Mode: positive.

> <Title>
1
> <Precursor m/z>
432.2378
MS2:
119.0838 <100>[C9H11+] 135.0789 <60>[C9H11O+] 107.0836 <28>[C8H11+] 129.1012 <19> 120.0854 <14> 154.0862 <14>[C8H12NO2+] 111.0430 <13>[C6H7O2+] 109.1002 <12>[C8H13+]
136.0833 <11> 129.0532 <11>[C6H9O3+] 157.0816 <9> 147.0650 <9>[C6H11O4+] 155.0885 <8> 385.2936 <6> 133.0636 <6>[C9H9O+] 95.0823 <6>
383.2016 <5> 160.1120 <5>[C11H14N+] 191.1258 <5>[C9H19O4+] 129.0686 <5>[C10H9+] 121.0986 <5>[C9H13+] 116.0681 <4>[C5H10NO2+]
Tentative composition C24H34NO6+. RT = 8.5 min

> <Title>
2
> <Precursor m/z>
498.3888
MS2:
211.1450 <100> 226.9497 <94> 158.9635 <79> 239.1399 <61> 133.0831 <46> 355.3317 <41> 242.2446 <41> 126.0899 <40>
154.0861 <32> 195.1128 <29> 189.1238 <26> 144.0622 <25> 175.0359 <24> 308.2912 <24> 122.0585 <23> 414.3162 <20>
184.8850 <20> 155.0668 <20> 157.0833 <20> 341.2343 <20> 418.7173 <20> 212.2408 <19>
No annotation. RT = 11.5 min

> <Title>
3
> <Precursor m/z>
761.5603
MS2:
320.2543 <100> 321.2593 <47> 392.2762 <30> 318.2406 <11> 393.2842 <10> 226.9510 <10>[C4N2NaO8+] 414.2568 <9> 469.3286 <7>[C28H46NaO4+]
503.9051 <7> 136.1137 <7> 402.2603 <7> 140.0686 <6> 568.3797 <6> 739.5438 <6> 317.2474 <6>[C21H33O2+] 398.1474 <6>
242.9200 <5> 401.1741 <5> 624.4753 <5> 188.1404 <5> 171.1116 <5> 738.4396 <5>
Tentative composition C42H78N2NaO8+. This ion alone may not settle the call. RT = 10.8 min

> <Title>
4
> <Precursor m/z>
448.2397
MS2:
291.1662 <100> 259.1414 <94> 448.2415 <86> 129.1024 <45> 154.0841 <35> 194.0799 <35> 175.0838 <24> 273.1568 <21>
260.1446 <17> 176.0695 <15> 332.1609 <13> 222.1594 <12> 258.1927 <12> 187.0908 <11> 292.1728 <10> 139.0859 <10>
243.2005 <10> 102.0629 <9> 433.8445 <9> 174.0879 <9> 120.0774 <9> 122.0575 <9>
Unknown. RT = 8.5 min

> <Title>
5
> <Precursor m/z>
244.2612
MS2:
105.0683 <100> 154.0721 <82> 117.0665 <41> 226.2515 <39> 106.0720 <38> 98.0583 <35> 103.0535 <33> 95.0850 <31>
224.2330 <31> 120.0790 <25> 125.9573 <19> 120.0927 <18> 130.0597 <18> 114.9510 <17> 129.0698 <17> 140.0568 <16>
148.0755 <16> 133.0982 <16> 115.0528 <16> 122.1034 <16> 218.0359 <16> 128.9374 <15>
Tentative composition C15H34NO+. This scan alone may not settle the call. Some main peaks are unassigned, so the spectrum may be mixed. RT = 9.0 min

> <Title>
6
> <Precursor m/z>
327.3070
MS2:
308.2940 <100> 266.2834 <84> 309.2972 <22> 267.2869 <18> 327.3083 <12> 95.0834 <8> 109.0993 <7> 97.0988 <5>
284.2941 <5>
Composition C20H40NO2+; not identified further. The selected precursor is its M+1 isotope peak. RT = 11.7 min

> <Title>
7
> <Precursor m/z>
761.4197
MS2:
301.1529 <100> 120.0802 <74>[C8H10N+] 314.2086 <72>[C20H28NO2+] 133.0855 <70> 448.2225 <35> 147.1001 <35>[C7H15O3+] 131.0882 <33> 102.0653 <30>[C3H8N3O+]
109.0731 <28>[C6H9N2+] 190.1212 <25>[C12H16NO+] 183.1131 <24> 315.2093 <22> 197.1281 <21>[C10H17N2O2+] 166.0872 <20> 191.1278 <19> 701.4015 <18>[C39H53N6O6+ (C2H4O2 lost)]
449.2223 <18> 154.0852 <16>[C8H12NO2+] 302.1609 <15> 165.1008 <14>[C9H13N2O+] 221.1367 <13> 420.2321 <13>
Tentatively xentrivalpeptide Q, CC(C)C(NC(=O)Cc1ccccc1)C(=O)NC1C(=O)NC(Cc2ccccc2)C(=O)N2CCCC2C(=O)NC(C(C)C)C(=O)NC(C(C)C)C(=O)OC1C or a related isomer (C41H56N6O8, [M+H]+). RT = 8.3 min.
Ranked candidates for C41H56N6O8 [M+H]+: xentrivalpeptide Q, CC(C)C(NC(=O)Cc1ccccc1)C(=O)NC1C(=O)NC(Cc2ccccc2)C(=O)N2CCCC2C(=O)NC(C(C)C)C(=O)NC(C(C)C)C(=O)OC1C, p=0.43 | none of these, p=0.57

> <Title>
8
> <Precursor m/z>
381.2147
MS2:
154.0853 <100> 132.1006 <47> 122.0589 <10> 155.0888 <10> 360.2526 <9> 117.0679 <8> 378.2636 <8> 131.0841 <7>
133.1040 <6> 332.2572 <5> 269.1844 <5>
Candidate ion formulas, none certain: C23H29N2O3+ 0.19. RT = 9.4 min

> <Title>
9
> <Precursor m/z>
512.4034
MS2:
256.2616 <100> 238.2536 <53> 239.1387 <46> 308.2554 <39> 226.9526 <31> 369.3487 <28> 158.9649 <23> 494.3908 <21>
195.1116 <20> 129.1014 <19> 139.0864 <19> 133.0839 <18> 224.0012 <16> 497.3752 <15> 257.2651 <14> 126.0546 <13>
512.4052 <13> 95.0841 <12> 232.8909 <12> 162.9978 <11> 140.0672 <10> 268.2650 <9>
Losses from the precursor: H2O to 494.3908. RT = 11.0 min

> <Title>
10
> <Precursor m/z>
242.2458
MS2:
95.0836 <100>[C7H11+] 224.2370 <87>[C15H30N+ (H2O lost)] 105.0683 <38> 109.0995 <35>[C8H13+] 225.2408 <17> 123.1149 <13>[C9H15+] 96.0875 <12> 154.0749 <8>
98.0589 <8> 97.0996 <7>[C7H13+] 142.1549 <6> 120.0796 <6> 201.1134 <5> 114.1256 <5>[C7H16N+] 103.0515 <5> 104.0546 <5>
106.0716 <4>
Likely formula C15H31NO ([M+H]+, ion C15H32NO+). This scan alone may not settle the call. RT = 8.7 min

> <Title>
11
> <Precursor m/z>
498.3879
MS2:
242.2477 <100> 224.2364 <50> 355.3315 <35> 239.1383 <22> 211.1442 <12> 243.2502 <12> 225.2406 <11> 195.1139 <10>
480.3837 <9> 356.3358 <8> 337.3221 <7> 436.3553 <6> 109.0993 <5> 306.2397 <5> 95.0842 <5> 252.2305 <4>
Candidate ion formulas, none certain: C27H52N3O5+ 0.15. RT = 10.3 min

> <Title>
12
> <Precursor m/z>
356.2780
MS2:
95.0844 <100>[C7H11+] 109.0993 <73>[C8H13+] 132.1019 <71> 152.0920 <40>[C5H14NO4+] 354.2424 <37> 123.1168 <36>[C9H15+] 129.0997 <27> 97.0990 <25>[C7H13+]
299.1607 <23> 133.1044 <21> 123.0788 <20>[C8H11O+] 112.0717 <20> 117.0697 <16>[C9H9+] 142.0833 <15> 130.0862 <14> 147.0789 <12>[C10H11O+]
174.0840 <12> 128.1062 <12> 311.1155 <12> 313.2186 <12> 354.3438 <12> 166.0362 <12>
Tentative composition C20H38NO4+. RT = 10.1 min

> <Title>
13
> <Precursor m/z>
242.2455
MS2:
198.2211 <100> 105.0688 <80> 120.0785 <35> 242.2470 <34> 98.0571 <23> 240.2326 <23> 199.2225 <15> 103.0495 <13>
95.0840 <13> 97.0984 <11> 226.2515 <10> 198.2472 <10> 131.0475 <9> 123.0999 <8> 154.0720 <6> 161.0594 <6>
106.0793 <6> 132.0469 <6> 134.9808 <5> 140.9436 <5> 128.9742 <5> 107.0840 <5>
Candidate ion formulas, none certain: C15H32NO+ 0.47. RT = 9.6 min

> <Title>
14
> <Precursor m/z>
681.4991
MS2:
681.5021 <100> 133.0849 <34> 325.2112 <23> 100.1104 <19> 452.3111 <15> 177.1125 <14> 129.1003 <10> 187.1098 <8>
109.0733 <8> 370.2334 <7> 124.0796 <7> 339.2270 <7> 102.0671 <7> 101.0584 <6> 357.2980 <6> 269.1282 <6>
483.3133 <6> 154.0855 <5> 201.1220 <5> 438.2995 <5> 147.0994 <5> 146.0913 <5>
Fragments with one fitting formula: 100.1104 C6H14N+. RT = 8.2 min

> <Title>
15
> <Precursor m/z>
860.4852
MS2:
301.1540 <100> 413.2751 <53> 120.0792 <48>[C8H10N+] 448.2225 <44> 197.1280 <29>[C10H17N2O2+] 169.1330 <22>[C9H17N2O+] 302.1572 <18> 296.1964 <17>
449.2260 <15> 414.2782 <12> 743.4133 <9> 427.2334 <9> 217.1543 <8> 218.1171 <8>[C13H16NO2+] 328.1648 <6> 183.1124 <6>[C9H15N2O2+]
644.3431 <6> 190.1221 <5>[C12H16NO+] 121.0823 <5> 526.3004 <5> 420.2270 <5> 231.1127 <4>
Tentatively xentrivalpeptide A, CC(C)C(NC(=O)Cc1ccccc1)C(=O)NC1C(=O)NC(Cc2ccccc2)C(=O)N2CCCC2C(=O)NC(C(C)C)C(=O)NC(C(C)C)C(=O)NC(C(C)C)C(=O)OC1C or a related isomer (C46H65N7O9, [M+H]+). RT = 8.5 min.
Ranked candidates for C46H65N7O9 [M+H]+: xentrivalpeptide A, CC(C)C(NC(=O)Cc1ccccc1)C(=O)NC1C(=O)NC(Cc2ccccc2)C(=O)N2CCCC2C(=O)NC(C(C)C)C(=O)NC(C(C)C)C(=O)NC(C(C)C)C(=O)OC1C, p=0.14 | none of these, p=0.86

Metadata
Organism or sample type: Xenorhabdus
Instrument: impact
Preparation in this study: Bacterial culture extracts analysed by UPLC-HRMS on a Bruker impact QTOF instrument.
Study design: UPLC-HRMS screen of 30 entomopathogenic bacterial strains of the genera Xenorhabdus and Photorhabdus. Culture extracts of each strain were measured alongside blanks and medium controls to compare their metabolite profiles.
Study: Xenorhabdus Photorhabdus GoetheUni
